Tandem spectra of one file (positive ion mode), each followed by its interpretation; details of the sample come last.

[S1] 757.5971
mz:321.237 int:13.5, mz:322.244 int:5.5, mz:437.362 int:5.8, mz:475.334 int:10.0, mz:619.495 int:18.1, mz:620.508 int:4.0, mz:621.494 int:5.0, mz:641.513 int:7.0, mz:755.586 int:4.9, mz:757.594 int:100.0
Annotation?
Ion formula probably C45H82NaO7+. This scan alone may not settle the call. Retention time: 773 s.

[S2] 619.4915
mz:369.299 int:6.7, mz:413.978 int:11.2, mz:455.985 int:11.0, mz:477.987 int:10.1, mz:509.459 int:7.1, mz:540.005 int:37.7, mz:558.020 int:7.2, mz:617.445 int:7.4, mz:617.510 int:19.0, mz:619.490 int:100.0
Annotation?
The ion is C36H68NaO6+. This scan alone may not settle the call. Retention time: 762 s.

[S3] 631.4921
mz:327.251 int:8.6 C17H36NaO4+, mz:349.235 int:6.8 C19H34NaO4+, mz:437.365 int:5.2, mz:459.345 int:3.6 C27H48NaO4+, mz:465.406 int:3.2 C31H54NaO+, mz:467.408 int:2.9 C27H56NaO4+, mz:493.421 int:7.9, mz:494.428 int:2.7, mz:515.405 int:5.5, mz:631.491 int:100.0 C37H68NaO6+ precursor
What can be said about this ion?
Ion formula probably C37H68NaO6+. Retention time: 742 s.

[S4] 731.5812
mz:293.209 int:3.4 C16H30NaO3+, mz:321.241 int:16.1 C18H34NaO3+, mz:411.345 int:5.0 C23H48NaO4+, mz:412.355 int:2.4, mz:439.373 int:2.6, mz:447.314 int:5.1 C25H44NaO5+, mz:617.496 int:2.5, mz:643.525 int:5.1, mz:729.566 int:8.0, mz:731.579 int:100.0 C43H80NaO7+ precursor
What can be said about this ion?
Ion formula probably C43H80NaO7+. Retention time: 783 s.

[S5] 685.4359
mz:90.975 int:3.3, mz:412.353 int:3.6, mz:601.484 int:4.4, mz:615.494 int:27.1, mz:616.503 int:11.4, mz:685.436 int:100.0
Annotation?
Ion formula probably C42H63NaO4P+. This ion alone may not settle the call. Retention time: 718 s.

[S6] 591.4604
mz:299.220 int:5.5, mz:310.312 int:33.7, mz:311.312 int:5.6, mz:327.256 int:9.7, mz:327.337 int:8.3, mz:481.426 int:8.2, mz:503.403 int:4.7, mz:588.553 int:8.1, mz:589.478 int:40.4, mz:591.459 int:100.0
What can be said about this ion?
Ion formula probably C34H64NaO6+. This scan alone may not settle the call. Retention time: 721 s.

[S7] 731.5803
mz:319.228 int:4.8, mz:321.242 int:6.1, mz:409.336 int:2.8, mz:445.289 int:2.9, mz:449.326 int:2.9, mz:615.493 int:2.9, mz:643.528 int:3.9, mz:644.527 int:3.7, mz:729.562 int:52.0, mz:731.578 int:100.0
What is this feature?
Formula candidates: C40H79N2O9+ 0.43. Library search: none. Retention time: 744 s.

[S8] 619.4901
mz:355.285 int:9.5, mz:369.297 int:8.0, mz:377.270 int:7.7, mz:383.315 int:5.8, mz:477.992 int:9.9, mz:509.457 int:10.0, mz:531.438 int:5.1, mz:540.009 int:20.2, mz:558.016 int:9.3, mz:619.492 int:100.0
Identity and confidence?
The ion is C36H68NaO6+. Retention time: 771 s.

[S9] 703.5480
mz:293.210 int:5.1 C16H30NaO3+, mz:321.240 int:7.9 C18H34NaO3+, mz:383.323 int:3.3, mz:447.308 int:6.6 C25H44NaO5+, mz:475.346 int:2.8 C27H48NaO5+, mz:531.406 int:2.8 C31H56NaO5+, mz:587.467 int:3.6 C35H64NaO5+, mz:615.493 int:2.0, mz:701.534 int:8.6, mz:703.549 int:100.0 C41H76NaO7+ precursor
What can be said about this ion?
Ion formula probably C41H76NaO7+. Confidence 0.59. Retention time: 726 s.

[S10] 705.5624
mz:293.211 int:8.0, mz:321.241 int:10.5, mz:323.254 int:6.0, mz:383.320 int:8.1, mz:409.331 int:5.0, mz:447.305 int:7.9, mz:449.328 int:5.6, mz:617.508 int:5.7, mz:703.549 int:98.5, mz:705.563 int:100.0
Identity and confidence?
Ion formula probably C41H78NaO7+. This scan alone may not settle the call. Retention time: 739 s.

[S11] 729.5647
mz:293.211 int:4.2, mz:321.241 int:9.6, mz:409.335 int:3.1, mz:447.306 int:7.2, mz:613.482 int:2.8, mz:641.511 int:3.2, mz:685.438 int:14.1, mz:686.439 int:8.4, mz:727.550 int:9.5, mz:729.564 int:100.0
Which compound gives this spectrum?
Ion formula probably C43H78NaO7+. Retention time: 731 s.

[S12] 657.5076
mz:353.268 int:10.1 C19H38NaO4+, mz:409.328 int:4.1, mz:410.334 int:4.1, mz:431.314 int:4.2 C25H44NaO4+, mz:547.472 int:10.4, mz:548.478 int:4.0, mz:569.459 int:4.5, mz:591.497 int:3.5 C35H68NaO5+ loss of C4H2O, mz:655.594 int:5.0, mz:657.509 int:100.0 C39H70NaO6+ precursor
Identity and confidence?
Ion C39H70NaO6+, likely [M+Na]+ of C39H70O6; structure open. This scan alone may not settle the call. Confidence 0.88. Retention time: 750 s.

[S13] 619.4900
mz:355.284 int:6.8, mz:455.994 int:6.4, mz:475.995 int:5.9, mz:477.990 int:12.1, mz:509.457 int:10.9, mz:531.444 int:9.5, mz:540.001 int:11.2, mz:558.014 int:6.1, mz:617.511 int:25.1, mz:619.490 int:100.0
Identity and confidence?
The ion is C36H68NaO6+. Retention time: 763 s.

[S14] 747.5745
mz:207.099 int:7.3 C10H16NaO3+, mz:411.358 int:6.9, mz:433.329 int:14.8 C25H46NaO4+, mz:434.336 int:7.5, mz:617.440 int:100.0 C35H62NaO7+, mz:618.441 int:33.0, mz:619.445 int:11.2, mz:729.565 int:9.0 C43H78NaO7+ loss of H2O, mz:744.594 int:11.5, mz:747.574 int:44.9 C43H80NaO8+ precursor
What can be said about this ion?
Ion formula probably C43H80NaO8+. This ion alone may not settle the call. Confidence 0.69. Retention time: 731 s.

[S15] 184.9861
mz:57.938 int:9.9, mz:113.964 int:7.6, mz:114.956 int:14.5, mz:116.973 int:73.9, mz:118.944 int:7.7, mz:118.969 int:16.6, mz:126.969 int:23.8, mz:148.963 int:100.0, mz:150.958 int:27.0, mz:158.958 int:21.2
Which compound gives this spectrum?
Likely inorganic or metal-containing ion. Confidence 0.80. Retention time: 793 s.

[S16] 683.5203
mz:405.298 int:5.6 C23H42NaO4+, mz:549.489 int:4.2, mz:617.512 int:12.9 C37H70NaO5+ loss of C4H2O, mz:618.515 int:4.8, mz:619.503 int:7.0, mz:683.523 int:100.0 C41H72NaO6+ precursor
What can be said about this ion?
Ion formula probably C41H72NaO6+. Retention time: 760 s.

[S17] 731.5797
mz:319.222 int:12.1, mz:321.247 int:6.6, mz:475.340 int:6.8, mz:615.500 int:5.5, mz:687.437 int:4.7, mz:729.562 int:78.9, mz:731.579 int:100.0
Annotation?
Formula candidates: C40H79N2O9+ 0.13. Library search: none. Retention time: 745 s.

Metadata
Source given for the study: food metagenome
Instrument: maXis
Material: food
Extract: ethanol-water
Method: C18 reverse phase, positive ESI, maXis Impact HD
Data set: GFOP - Food - Plate1-26;28
